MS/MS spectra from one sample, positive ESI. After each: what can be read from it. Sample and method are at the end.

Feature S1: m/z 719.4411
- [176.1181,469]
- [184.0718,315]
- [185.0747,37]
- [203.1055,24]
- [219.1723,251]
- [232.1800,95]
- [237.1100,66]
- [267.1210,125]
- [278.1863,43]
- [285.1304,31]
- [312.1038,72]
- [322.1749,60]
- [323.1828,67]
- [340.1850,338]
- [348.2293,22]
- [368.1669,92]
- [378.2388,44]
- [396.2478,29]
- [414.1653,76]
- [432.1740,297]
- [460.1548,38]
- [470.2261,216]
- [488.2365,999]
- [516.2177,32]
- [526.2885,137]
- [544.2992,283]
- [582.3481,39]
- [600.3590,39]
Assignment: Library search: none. Candidate ion formulas, none certain: C39H63N2O10+, score 0.16. Eluted at 21.9 min.

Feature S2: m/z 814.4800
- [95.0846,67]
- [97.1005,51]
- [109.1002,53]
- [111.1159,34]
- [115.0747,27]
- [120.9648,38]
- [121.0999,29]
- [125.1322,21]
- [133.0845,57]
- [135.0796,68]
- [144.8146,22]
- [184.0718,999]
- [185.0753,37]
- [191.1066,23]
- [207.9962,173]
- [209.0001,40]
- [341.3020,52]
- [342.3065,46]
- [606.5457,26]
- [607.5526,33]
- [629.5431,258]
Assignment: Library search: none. No confident formula. Small ions: 135.0796 C9H11O+, 109.1002 C8H13+, 97.1005 C7H13+, 95.0846 C7H11+. Eluted at 22.5 min.

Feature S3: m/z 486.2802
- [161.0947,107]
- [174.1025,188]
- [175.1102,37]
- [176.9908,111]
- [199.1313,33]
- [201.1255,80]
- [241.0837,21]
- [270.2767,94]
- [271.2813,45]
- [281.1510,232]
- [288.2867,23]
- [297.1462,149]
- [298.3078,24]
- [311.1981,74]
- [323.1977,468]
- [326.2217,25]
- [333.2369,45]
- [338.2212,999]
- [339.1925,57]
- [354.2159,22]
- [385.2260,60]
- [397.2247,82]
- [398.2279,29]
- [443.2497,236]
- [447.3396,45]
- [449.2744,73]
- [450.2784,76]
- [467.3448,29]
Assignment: Best ion formula, uncertain: C28H40NO6+. This scan alone may not settle the call. Eluted at 20.5 min.
Peaks:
  339.1925: C22H27O3+ loss of C6H13NO3
  338.2212: C23H30O2+•
  323.1977: C22H27O2+ loss of C6H13NO4
  311.1981: C21H27O2+ loss of C7H13NO4
  297.1462: C19H21O3+ loss of C9H19NO3
  281.1510: C19H21O2+
  201.1255: C14H17O+
  174.1025: C12H14O+•
  161.0947: C11H13O+

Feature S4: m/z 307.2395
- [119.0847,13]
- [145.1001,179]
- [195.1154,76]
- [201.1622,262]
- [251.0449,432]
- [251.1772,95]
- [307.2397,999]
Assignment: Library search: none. No confident formula. Mass differences fit C4H8 to 251.1772. Small ions: 145.1001 C11H13+. Eluted at 20.7 min.

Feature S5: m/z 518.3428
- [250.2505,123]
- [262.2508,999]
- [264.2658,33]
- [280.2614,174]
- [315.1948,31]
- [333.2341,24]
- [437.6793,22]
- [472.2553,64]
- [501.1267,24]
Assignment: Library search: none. Candidate ion formulas, none certain: C30H48NO6+, score 0.73. If C30H48NO6+: peaks explained: 280.2614 C18H34NO+, 262.2508 C18H32N+, 250.2505 C17H32N+. Eluted at 22.1 min.

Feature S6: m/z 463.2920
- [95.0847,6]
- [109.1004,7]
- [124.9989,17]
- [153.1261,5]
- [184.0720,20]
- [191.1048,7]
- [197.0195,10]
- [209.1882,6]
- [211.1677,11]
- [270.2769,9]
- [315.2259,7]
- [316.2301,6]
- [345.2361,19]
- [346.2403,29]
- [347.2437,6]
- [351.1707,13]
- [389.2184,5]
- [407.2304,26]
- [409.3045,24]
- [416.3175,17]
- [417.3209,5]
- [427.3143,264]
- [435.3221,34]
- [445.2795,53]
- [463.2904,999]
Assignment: Best ion formula, uncertain: C29H39N2O3+. This scan alone may not settle the call. Eluted at 22.9 min.

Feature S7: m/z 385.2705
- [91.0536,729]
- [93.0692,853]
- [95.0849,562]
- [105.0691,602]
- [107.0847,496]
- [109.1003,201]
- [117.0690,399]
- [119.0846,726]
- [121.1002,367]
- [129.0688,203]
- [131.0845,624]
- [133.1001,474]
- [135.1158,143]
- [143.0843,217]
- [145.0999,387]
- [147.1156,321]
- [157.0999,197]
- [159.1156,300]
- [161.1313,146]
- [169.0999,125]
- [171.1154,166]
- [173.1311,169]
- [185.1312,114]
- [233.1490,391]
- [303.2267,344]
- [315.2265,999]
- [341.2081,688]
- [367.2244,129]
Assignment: Composition C25H37O3+; not identified further. Eluted at 23.6 min.
Peaks:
  341.2081: C22H29O3+ loss of C3H8
  185.1312: C14H17+
  173.1311: C13H17+
  171.1154: C13H15+
  169.0999: C13H13+
  161.1313: C12H17+
  159.1156: C12H15+
  157.0999: C12H13+
  147.1156: C11H15+
  145.0999: C11H13+
  143.0843: C11H11+
  135.1158: C10H15+
  133.1001: C10H13+
  131.0845: C10H11+
  129.0688: C10H9+
  121.1002: C9H13+
  119.0846: C9H11+
  117.0690: C9H9+
  109.1003: C8H13+
  107.0847: C8H11+
  105.0691: C8H9+
  95.0849: C7H11+
  93.0692: C7H9+
  91.0536: C7H7+

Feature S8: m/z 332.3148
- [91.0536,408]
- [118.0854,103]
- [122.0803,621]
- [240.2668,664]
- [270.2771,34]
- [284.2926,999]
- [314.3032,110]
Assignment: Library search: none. No confident formula. Small ions: 122.0803 C4H12NO3+, 118.0854 C5H12NO2+, 91.0536 C7H7+. Commonly read as 91.0536 (benzyl or tropylium), though other structures fit. Eluted at 20.6 min.

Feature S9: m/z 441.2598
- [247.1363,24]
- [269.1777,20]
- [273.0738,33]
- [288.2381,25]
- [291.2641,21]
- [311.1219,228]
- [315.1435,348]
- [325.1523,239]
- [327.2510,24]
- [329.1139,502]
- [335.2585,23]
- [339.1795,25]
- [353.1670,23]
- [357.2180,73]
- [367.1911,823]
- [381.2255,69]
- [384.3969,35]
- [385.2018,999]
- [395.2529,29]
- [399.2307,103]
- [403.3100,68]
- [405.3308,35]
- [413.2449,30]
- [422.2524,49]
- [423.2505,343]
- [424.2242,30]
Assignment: Composition C27H37O5+; not identified further. This scan alone may not settle the call. Eluted at 20.4 min.

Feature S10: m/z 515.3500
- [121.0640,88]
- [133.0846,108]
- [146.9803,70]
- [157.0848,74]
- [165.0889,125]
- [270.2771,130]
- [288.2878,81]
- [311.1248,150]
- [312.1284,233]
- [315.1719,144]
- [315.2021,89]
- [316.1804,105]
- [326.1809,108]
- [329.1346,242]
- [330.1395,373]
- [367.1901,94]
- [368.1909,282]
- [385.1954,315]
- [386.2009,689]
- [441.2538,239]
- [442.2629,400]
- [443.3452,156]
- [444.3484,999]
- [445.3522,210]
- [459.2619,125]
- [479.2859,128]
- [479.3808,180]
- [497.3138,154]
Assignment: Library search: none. No confident formula. Small ions: 157.0848 C8H13O3+, 121.0640 C8H9O+. Eluted at 20.4 min.

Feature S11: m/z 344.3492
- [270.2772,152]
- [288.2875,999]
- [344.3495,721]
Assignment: Best ion formula, uncertain: C21H46NO2+. Eluted at 21.9 min.
Peaks:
  344.3495: C21H46NO2+ precursor
  288.2875: C17H38NO2+ loss of C4H8
  270.2772: C17H36NO+ loss of C4H10O

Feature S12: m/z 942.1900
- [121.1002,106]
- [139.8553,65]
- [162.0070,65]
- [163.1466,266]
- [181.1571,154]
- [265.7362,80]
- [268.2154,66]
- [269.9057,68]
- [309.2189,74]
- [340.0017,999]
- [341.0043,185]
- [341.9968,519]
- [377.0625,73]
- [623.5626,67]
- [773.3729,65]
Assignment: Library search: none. No confident formula. Small ions: 163.1466 C12H19+, 121.1002 C9H13+. Eluted at 22.1 min.

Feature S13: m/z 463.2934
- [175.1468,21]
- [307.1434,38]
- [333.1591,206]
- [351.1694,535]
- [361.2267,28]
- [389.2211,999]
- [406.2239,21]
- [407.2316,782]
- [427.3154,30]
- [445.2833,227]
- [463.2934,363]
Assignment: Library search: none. Candidate ion formulas, none certain: C27H44O4P+, score 0.53. If C27H44O4P+: fragments: 445.2833 C27H42O3P+, 407.2316 C23H36O4P+, 389.2211 C23H34O3P+, 351.1694 C19H28O4P+, 333.1591 C19H26O3P+. Mass differences fit H2O to 445.2833, C4H8 to 407.2316. Eluted at 20.8 min.

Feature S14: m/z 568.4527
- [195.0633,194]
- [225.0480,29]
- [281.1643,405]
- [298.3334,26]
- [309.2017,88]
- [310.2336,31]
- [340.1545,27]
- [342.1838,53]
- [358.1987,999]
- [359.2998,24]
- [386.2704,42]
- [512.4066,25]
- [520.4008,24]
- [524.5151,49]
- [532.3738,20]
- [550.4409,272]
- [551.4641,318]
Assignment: Best ion formula, uncertain: C33H62NO6+. Eluted at 22.4 min.

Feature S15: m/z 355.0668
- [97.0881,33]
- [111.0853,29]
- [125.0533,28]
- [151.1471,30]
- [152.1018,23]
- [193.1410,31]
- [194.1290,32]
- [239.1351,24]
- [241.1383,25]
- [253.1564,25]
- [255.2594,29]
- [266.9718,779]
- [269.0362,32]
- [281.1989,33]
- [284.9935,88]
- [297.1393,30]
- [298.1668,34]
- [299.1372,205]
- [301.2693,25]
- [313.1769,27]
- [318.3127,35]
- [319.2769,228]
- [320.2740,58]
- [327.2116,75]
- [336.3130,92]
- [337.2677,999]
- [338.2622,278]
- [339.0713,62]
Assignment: Likely siloxane background ion. This scan alone may not settle the call. Eluted at 20.7 min.

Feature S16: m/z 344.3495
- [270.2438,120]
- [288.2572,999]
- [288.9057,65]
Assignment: Best ion formula, uncertain: C21H46NO2+. Some main peaks are unassigned, so the spectrum may be mixed. Eluted at 23.0 min.

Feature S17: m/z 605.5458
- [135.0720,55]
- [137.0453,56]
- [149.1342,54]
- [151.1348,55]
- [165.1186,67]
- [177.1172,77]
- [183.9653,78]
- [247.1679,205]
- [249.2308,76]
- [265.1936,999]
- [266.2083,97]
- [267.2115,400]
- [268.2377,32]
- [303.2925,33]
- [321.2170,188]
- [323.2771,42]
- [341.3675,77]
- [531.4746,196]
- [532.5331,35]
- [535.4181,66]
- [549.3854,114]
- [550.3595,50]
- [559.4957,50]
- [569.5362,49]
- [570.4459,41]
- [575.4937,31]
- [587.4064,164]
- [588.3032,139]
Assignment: Ion C39H73O4+, likely [M+H-H2O]+ of C39H74O5; structure open. Likely class: Glycerolipids. This scan alone may not settle the call. Eluted at 23.2 min.
Peaks:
  531.4746: C35H63O3+ loss of C4H10O
  265.1936: C20H25+
  247.1679: C16H23O2+

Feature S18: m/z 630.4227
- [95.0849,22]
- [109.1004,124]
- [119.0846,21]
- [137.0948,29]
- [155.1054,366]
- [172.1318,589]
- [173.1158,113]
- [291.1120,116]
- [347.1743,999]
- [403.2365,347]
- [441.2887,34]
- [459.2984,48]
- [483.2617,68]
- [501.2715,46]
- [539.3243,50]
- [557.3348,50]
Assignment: Best ion formula, uncertain: C37H61NO5P+. Eluted at 23.2 min.
Peaks:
  557.3348: C33H50O5P+ loss of C4H11N
  501.2715: C29H42O5P+ loss of C8H19N
  459.2984: C28H44O3P+ loss of C9H17NO2
  403.2365: C24H36O3P+
  347.1743: C20H28O3P+
  291.1120: C16H20O3P+
  172.1318: C9H18NO2+
  155.1054: C9H15O2+
  109.1004: C8H13+

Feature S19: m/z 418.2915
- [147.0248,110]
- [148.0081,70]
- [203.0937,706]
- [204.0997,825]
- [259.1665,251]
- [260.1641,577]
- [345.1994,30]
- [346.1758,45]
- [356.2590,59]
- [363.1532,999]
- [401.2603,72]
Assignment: Composition C25H40NO4+; not identified further. This scan alone may not settle the call. Eluted at 20.9 min.

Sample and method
Organism: Homo sapiens
Instrument: LTQ Orbitrap Velos
Preparation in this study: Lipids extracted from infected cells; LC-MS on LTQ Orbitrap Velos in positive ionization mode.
Run details: strain: 2B4; method: lipidomics, positive ionization, LTQ Orbitrap Velos; material: cells; dose: MOI 5; treatment: icSARS-CoV delta ORF6 mutant infection; time: 48 h post-infection
Dataset: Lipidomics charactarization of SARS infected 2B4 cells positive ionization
Tags: proteomics
Accession: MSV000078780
